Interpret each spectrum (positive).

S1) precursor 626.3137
'86.0606','19' <C4H8NO+>; '127.0867','8' <C6H11N2O+>; '143.0815','9' <C6H11N2O2+>; '143.1179','5' <C7H15N2O+>; '155.0814','10' <C7H11N2O2+>; '171.0764','40' <C7H11N2O3+>; '189.0869','55' <C7H13N2O4+>; '268.1290','10' <C12H18N3O4+>; '286.1396','100' <C12H20N3O5+>; '456.2088','66' <C19H30N5O8+ (C8H14N2O2 lost)>
Assignment: Ion C27H44N7O10+, likely [M+H]+ of C27H43N7O10; structure open. Estimated probability 0.86. Retention time: 2.1 min.

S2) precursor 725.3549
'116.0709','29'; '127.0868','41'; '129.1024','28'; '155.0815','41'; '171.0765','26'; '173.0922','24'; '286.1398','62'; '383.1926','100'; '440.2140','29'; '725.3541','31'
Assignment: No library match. No formula scored well. Small ions: 173.0922 C7H13N2O3+, 171.0765 C7H11N2O3+, 129.1024 C6H13N2O+, 127.0868 C6H11N2O+, 116.0709 C5H10NO2+. Retention time: 2.1 min.

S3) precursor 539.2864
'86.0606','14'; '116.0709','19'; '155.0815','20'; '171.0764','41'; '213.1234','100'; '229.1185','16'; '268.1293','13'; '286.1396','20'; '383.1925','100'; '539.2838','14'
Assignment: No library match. No formula scored well. Small ions: 171.0764 C7H11N2O3+, 116.0709 C5H10NO2+, 86.0606 C4H8NO+. Retention time: 2.1 min.

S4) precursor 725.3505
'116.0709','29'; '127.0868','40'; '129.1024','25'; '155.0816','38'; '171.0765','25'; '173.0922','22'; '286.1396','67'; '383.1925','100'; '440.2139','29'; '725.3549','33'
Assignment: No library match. No formula scored well. Small ions: 173.0922 C7H13N2O3+, 171.0765 C7H11N2O3+, 129.1024 C6H13N2O+, 127.0868 C6H11N2O+, 116.0709 C5H10NO2+. Retention time: 2.2 min.

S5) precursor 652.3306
'86.0606','11' <C4H8NO+>; '127.0868','19' <C6H11N2O+>; '155.0815','19' <C7H11N2O2+>; '171.0763','20' <C7H11N2O3+>; '229.1184','75' <C10H17N2O4+>; '268.1291','17' <C12H18N3O4+>; '399.1876','21' <C17H27N4O7+>; '424.2198','12'; '496.2403','100' <C22H34N5O8+ (C7H12N2O2 lost)>; '652.3364','31' <C29H46N7O10+ precursor>
Assignment: Ion C29H46N7O10+, likely [M+H]+ of C29H45N7O10; structure open. Estimated probability 0.77. Retention time: 2.2 min.

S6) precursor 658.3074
'86.0606','60' <C4H8NO+>; '86.0970','45' <C5H12N+>; '132.0656','38' <C5H10NO3+>; '143.0815','34' <C6H11N2O2+>; '171.0764','100' <C7H11N2O3+>; '242.1134','49' <C10H16N3O4+>; '357.1401','33'; '499.2517','39'; '527.2463','50'; '658.3048','69' <C27H44N7O12+ precursor>
Assignment: Ion C27H44N7O12+, likely [M+H]+ of C27H43N7O12; structure open. Estimated probability 0.81. Retention time: 2.2 min.

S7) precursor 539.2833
'86.0606','14' <C4H8NO+>; '116.0709','17' <C5H10NO2+>; '127.0867','12' <C6H11N2O+>; '155.0815','18' <C7H11N2O2+>; '171.0764','36' <C7H11N2O3+>; '213.1234','100' <C10H17N2O3+>; '229.1185','16' <C10H17N2O4+>; '286.1397','17' <C12H20N3O5+>; '383.1925','96' <C17H27N4O6+ (C7H12N2O2 lost)>; '539.2842','14' <C24H39N6O8+ precursor>
Assignment: Ion formula probably C24H39N6O8+. Another ion of the same compound would help confirm this. Estimated probability 0.51. Retention time: 2.2 min.

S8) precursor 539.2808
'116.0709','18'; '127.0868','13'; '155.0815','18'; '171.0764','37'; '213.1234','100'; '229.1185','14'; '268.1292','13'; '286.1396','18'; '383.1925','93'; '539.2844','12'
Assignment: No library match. No formula scored well. Small ions: 171.0764 C7H11N2O3+, 127.0868 C6H11N2O+, 116.0709 C5H10NO2+. Retention time: 2.2 min.

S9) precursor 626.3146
'86.0606','19' <C4H8NO+>; '127.0867','8' <C6H11N2O+>; '143.0816','8' <C6H11N2O2+>; '143.1179','5' <C7H15N2O+>; '155.0815','9' <C7H11N2O2+>; '171.0764','39' <C7H11N2O3+>; '189.0870','54' <C7H13N2O4+>; '268.1292','10'; '286.1397','100'; '456.2089','68' <C19H30N5O8+ (C8H14N2O2 lost)>
Assignment: Ion C27H44N7O10+, likely [M+H]+ of C27H43N7O10; structure open. Estimated probability 0.86. Retention time: 2.2 min.

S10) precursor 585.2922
'86.0606','7' <C4H8NO+>; '86.0970','11' <C5H12N+>; '127.0868','23' <C6H11N2O+>; '132.0657','17' <C5H10NO3+>; '143.1180','25' <C7H15N2O+>; '155.0815','29' <C7H11N2O2+>; '171.1128','8' <C8H15N2O2+>; '229.1184','100' <C10H17N2O4+>; '286.1396','23' <C12H20N3O5+>; '415.1797','7' <C12H27N6O10+ (C13H14 lost)>
Assignment: Ion C25H41N6O10+, likely [M+H]+ of C25H40N6O10; structure open. Class: Polypeptides. A better scan would help confirm this. Estimated probability 0.91. Retention time: 2.2 min.

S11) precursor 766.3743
'86.0606','20' <C4H8NO+>; '116.0710','24' <C5H10NO2+>; '155.0815','19' <C7H11N2O2+>; '171.0764','26' <C7H11N2O3+>; '173.0923','29' <C7H13N2O3+>; '268.1290','19' <C12H18N3O4+>; '371.1926','27'; '541.2615','31' <C23H37N6O9+>; '638.3148','100'; '766.3734','76' <C33H52N9O12+ precursor>
Assignment: Ion formula probably C33H52N9O12+. Estimated probability 0.56. Retention time: 2.2 min.

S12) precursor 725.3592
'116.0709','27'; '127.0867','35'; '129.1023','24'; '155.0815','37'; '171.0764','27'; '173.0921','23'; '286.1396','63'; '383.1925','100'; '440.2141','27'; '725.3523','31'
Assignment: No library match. No formula scored well. Small ions: 173.0921 C7H13N2O3+, 171.0764 C7H11N2O3+, 116.0709 C5H10NO2+. Retention time: 2.2 min.

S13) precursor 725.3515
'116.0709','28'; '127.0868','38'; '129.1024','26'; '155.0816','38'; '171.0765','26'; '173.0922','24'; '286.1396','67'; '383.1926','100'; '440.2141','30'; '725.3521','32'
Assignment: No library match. No formula scored well. Small ions: 173.0922 C7H13N2O3+, 171.0765 C7H11N2O3+, 129.1024 C6H13N2O+, 127.0868 C6H11N2O+, 116.0709 C5H10NO2+. Retention time: 2.3 min.

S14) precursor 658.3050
'86.0606','61' <C4H8NO+>; '86.0970','40' <C5H12N+>; '132.0657','32' <C5H10NO3+>; '143.0815','32' <C6H11N2O2+>; '171.0764','100' <C7H11N2O3+>; '242.1135','51' <C10H16N3O4+>; '357.1401','33'; '499.2511','45'; '527.2465','49'; '658.3047','76' <C27H44N7O12+ precursor>
Assignment: Ion C27H44N7O12+, likely [M+H]+ of C27H43N7O12; structure open. Estimated probability 0.81. Retention time: 2.3 min.

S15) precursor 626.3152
'86.0606','18' <C4H8NO+>; '127.0867','8' <C6H11N2O+>; '143.0815','8' <C6H11N2O2+>; '143.1180','5' <C7H15N2O+>; '155.0815','9' <C7H11N2O2+>; '171.0764','39' <C7H11N2O3+>; '189.0869','53' <C7H13N2O4+>; '268.1291','10' <C12H18N3O4+>; '286.1396','100' <C12H20N3O5+>; '456.2088','69' <C19H30N5O8+ (C8H14N2O2 lost)>
Assignment: Ion C27H44N7O10+, likely [M+H]+ of C27H43N7O10; structure open. Estimated probability 0.86. Retention time: 2.3 min.

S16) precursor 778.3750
'86.0606','28' <C4H8NO+>; '116.0708','26' <C5H10NO2+>; '127.0868','30' <C6H11N2O+>; '155.0816','24' <C7H11N2O2+>; '171.0764','50' <C7H11N2O3+>; '268.1292','25' <C12H18N3O4+>; '286.1397','66'; '383.1927','100'; '650.3145','94'; '778.3725','56' <C34H52N9O12+ precursor>
Assignment: Ion C34H52N9O12+, likely [M+H]+ of C34H51N9O12; structure open. Class: Polypeptides. Estimated probability 0.81. Retention time: 2.3 min.

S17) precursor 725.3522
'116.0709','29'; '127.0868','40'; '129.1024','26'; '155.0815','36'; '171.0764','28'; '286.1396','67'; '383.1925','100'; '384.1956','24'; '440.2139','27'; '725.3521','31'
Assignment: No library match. Ranked ion formulas (unconfirmed): C36H49N6O10+ (100% of fragment height). Small ions: 171.0764 C7H11N2O3+, 127.0868 C6H11N2O+, 116.0709 C5H10NO2+. Retention time: 2.3 min.

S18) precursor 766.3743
'116.0709','20' <C5H10NO2+>; '127.0867','18' <C6H11N2O+>; '155.0815','15' <C7H11N2O2+>; '171.0764','20' <C7H11N2O3+>; '173.0921','24' <C7H13N2O3+>; '268.1291','16' <C12H18N3O4+>; '371.1926','25'; '541.2620','28'; '638.3146','100'; '766.3732','70' <C33H52N9O12+ precursor>
Assignment: Ion formula probably C33H52N9O12+. Estimated probability 0.56. Retention time: 2.3 min.

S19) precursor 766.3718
'116.0709','20' <C5H10NO2+>; '127.0867','17' <C6H11N2O+>; '155.0815','16' <C7H11N2O2+>; '171.0764','21' <C7H11N2O3+>; '173.0921','25' <C7H13N2O3+>; '268.1290','19' <C12H18N3O4+>; '371.1926','26'; '541.2618','31'; '638.3145','100'; '766.3727','71' <C33H52N9O12+ precursor>
Assignment: Ion formula probably C33H52N9O12+. Estimated probability 0.56. Retention time: 2.3 min.

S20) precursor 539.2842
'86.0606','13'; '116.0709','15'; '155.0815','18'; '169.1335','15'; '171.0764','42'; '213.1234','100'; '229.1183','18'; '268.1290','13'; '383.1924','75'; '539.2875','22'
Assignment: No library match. No formula scored well. Small ions: 171.0764 C7H11N2O3+, 116.0709 C5H10NO2+, 86.0606 C4H8NO+. Retention time: 2.3 min.

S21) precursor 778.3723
'86.0606','21' <C4H8NO+>; '116.0709','24' <C5H10NO2+>; '127.0868','26' <C6H11N2O+>; '155.0815','21' <C7H11N2O2+>; '171.0764','44' <C7H11N2O3+>; '268.1292','25'; '286.1397','63'; '383.1925','100'; '650.3145','86'; '778.3730','50' <C34H52N9O12+ precursor>
Assignment: Ion C34H52N9O12+, likely [M+H]+ of C34H51N9O12; structure open. Class: Polypeptides. Estimated probability 0.81. Retention time: 2.3 min.

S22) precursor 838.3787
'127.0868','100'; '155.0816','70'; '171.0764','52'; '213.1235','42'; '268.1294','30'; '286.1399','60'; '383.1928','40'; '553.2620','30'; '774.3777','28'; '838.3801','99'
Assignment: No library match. No formula scored well. Small ions: 171.0764 C7H11N2O3+, 127.0868 C6H11N2O+. Retention time: 2.4 min.

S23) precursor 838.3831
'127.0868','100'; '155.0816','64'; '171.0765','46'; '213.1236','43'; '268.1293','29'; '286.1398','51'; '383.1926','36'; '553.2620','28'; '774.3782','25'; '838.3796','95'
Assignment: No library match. No formula scored well. Small ions: 171.0765 C7H11N2O3+, 127.0868 C6H11N2O+. Retention time: 2.4 min.

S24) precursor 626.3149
'86.0606','18' <C4H8NO+>; '127.0867','8' <C6H11N2O+>; '143.0816','8' <C6H11N2O2+>; '143.1179','5' <C7H15N2O+>; '155.0815','9' <C7H11N2O2+>; '171.0764','38' <C7H11N2O3+>; '189.0870','53' <C7H13N2O4+>; '268.1290','9' <C12H18N3O4+>; '286.1396','100' <C12H20N3O5+>; '456.2088','69' <C19H30N5O8+ (C8H14N2O2 lost)>
Assignment: Ion C27H44N7O10+, likely [M+H]+ of C27H43N7O10; structure open. Estimated probability 0.86. Retention time: 2.4 min.

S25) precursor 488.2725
'86.0970','23' <C5H12N+>; '132.0656','31' <C5H10NO3+>; '143.1179','74' <C7H15N2O+>; '159.1128','24' <C7H15N2O2+>; '171.1128','42' <C8H15N2O2+>; '240.1342','100' <C11H18N3O3+>; '258.1448','23' <C11H20N3O4+>; '294.1812','13' <C15H24N3O3+ (C6H14N2O5 lost)>; '311.2077','26'; '339.2027','54'
Assignment: Ion C21H38N5O8+, likely [M+H]+ of C21H37N5O8; structure open. Estimated probability 0.81. Retention time: 2.4 min.

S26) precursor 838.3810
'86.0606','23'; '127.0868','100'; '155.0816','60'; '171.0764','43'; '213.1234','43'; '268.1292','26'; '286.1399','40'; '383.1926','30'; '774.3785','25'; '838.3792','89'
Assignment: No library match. No formula scored well. Small ions: 171.0764 C7H11N2O3+, 127.0868 C6H11N2O+, 86.0606 C4H8NO+. Retention time: 2.4 min.

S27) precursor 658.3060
'86.0606','55' <C4H8NO+>; '86.0970','40' <C5H12N+>; '132.0656','34' <C5H10NO3+>; '143.0815','35' <C6H11N2O2+>; '171.0764','100' <C7H11N2O3+>; '242.1135','55' <C10H16N3O4+>; '357.1401','33'; '499.2509','45'; '527.2461','49'; '658.3044','76' <C27H44N7O12+ precursor>
Assignment: Ion C27H44N7O12+, likely [M+H]+ of C27H43N7O12; structure open. Estimated probability 0.81. Retention time: 2.4 min.

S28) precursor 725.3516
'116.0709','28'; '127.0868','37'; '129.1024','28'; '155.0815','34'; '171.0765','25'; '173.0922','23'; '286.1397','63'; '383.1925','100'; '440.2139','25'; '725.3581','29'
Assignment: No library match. No formula scored well. Small ions: 173.0922 C7H13N2O3+, 171.0765 C7H11N2O3+, 127.0868 C6H11N2O+, 116.0709 C5H10NO2+. Retention time: 2.4 min.

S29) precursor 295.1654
'86.0970','100' <C5H12N+>; '120.0810','12' <C8H10N+ (C7H13NO4 lost)>; '136.0759','9' <C8H10NO+ (C7H13NO3 lost)>; '148.0968','5' <C6H14NO3+ (C9H9NO lost)>; '165.0547','5' <C9H9O3+ (C6H14N2O lost)>; '182.0809','10' <C9H12NO3+ (C6H11NO lost)>; '295.1661','5' <C15H23N2O4+ precursor>
Assignment: [M+H]+ of C15H22N2O4; a weak lead is H-Leu-Tyr-OH, CC(C)CC(N)C(=O)NC(Cc1ccc(O)cc1)C(=O)O or something close to it. Class: Carboxylic acids and derivatives. Estimated probability 0.64. Retention time: 2.4 min.
Candidates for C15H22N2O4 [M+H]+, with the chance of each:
H-Leu-Tyr-OH, CC(C)CC(N)C(=O)NC(Cc1ccc(O)cc1)C(=O)O 0.64
Ile-Tyr, CCC(C)C(N)C(=O)NC(Cc1ccc(O)cc1)C(=O)O 0.11
something else 0.25

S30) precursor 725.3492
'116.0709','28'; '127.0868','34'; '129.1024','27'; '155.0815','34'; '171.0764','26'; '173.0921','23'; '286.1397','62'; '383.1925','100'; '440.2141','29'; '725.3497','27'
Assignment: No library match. No formula scored well. Small ions: 173.0921 C7H13N2O3+, 171.0764 C7H11N2O3+, 127.0868 C6H11N2O+, 116.0709 C5H10NO2+. Retention time: 2.4 min.

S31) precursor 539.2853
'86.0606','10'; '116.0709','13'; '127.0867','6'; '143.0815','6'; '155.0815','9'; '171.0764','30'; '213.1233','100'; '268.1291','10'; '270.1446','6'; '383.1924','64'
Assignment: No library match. No formula scored well. Small ions: 171.0764 C7H11N2O3+, 143.0815 C6H11N2O2+, 116.0709 C5H10NO2+, 86.0606 C4H8NO+. Retention time: 2.4 min.

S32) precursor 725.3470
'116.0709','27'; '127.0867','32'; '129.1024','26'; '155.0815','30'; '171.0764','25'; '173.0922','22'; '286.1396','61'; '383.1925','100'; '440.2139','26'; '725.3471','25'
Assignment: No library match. Ranked ion formulas (unconfirmed): C30H53N4O16+ (100% of fragment height). Small ions: 173.0922 C7H13N2O3+, 171.0764 C7H11N2O3+, 116.0709 C5H10NO2+. Retention time: 2.4 min.

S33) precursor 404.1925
'136.0759','6' <C8H10NO+>; '193.1336','33' <C11H17N2O+>; '217.1085','7'; '221.1284','61' <C12H17N2O2+ (C7H9N3O3 lost)>; '245.1033','14' <C12H13N4O2+ (C7H13NO3 lost)>; '249.1234','15' <C13H17N2O3+ (C6H9N3O2 lost)>; '273.0981','6' <C13H13N4O3+ (C6H13NO2 lost)>; '345.1445','14' <C18H21N2O5+ (CH5N3 lost)>; '358.1871','9' <C18H24N5O3+ (CH2O2 lost)>; '404.1926','100' <C19H26N5O5+ precursor>
Assignment: Ion C19H26N5O5+, likely [M+H]+ of C19H25N5O5; structure open. Estimated probability 0.83. Retention time: 2.4 min.

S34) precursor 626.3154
'86.0606','20' <C4H8NO+>; '127.0868','9' <C6H11N2O+>; '143.0816','8' <C6H11N2O2+>; '143.1180','5' <C7H15N2O+>; '155.0815','10' <C7H11N2O2+>; '171.0764','40' <C7H11N2O3+>; '189.0870','53' <C7H13N2O4+>; '268.1292','10'; '286.1397','100'; '456.2087','67' <C19H30N5O8+ (C8H14N2O2 lost)>
Assignment: Ion C27H44N7O10+, likely [M+H]+ of C27H43N7O10; structure open. Estimated probability 0.86. Retention time: 2.5 min.

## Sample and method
Species: Alteromonas
Acquired on: Q Exactive
Genotype: wild type
Extract: PPL SPE, not acidified
Medium: iron-supplemented medium
Study: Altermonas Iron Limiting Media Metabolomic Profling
